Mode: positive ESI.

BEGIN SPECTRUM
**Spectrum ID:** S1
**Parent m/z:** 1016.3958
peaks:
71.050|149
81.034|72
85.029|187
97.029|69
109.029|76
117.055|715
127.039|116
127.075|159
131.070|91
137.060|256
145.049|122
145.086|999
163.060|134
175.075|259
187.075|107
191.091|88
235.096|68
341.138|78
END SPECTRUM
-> By mass alone: 127.039 C6H7O3+, 117.055 C5H9O3+, 109.029 C6H5O2+, 97.029 C5H5O2+, 85.029 C4H5O2+, 81.034 C5H5O+, 71.050 C4H7O+. Formula: undetermined. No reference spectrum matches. Energy setting: 27.5.

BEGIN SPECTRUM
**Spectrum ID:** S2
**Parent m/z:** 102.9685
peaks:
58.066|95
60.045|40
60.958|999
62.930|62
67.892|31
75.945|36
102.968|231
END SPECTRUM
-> Reads as inorganic or metal-containing ion. Energy setting: 27.5.

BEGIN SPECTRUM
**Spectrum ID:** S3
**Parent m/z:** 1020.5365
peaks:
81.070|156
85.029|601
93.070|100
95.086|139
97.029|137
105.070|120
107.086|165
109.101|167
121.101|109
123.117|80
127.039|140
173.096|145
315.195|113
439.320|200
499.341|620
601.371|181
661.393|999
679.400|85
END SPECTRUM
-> [M+NH4]+ of C49H78O21; a weak lead is COC(=O)C1(C)CCC2(C(=O)OC3OC(CO)C(O)C(O)C3O)CCC3(C)C(=CCC4C5(C)CCC(OC6OC(CO)C(OC7OC(CO)C(O)C(O)C7O)C(O)C6O)C(C)(CO)C5CCC43C)C2C1 or something close to it. Energy setting: 27.5.
Annotated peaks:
  81.070 C6H9+
  85.029 C4H5O2+
  93.070 C7H9+
  95.086 C7H11+
  97.029 C5H5O2+
  105.070 C8H9+
  107.086 C8H11+
  109.101 C8H13+
  121.101 C9H13+
  123.117 C9H15+
  127.039 C6H7O3+
  173.096 C12H13O+
  315.195 C20H27O3+
  439.320 C29H43O3+
  499.341 C31H47O5+
  601.371 C35H53O8+
  661.393 C37H57O10+

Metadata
Source given for the study: Clematis chinensis
Instrument: Q Exactive
Dataset: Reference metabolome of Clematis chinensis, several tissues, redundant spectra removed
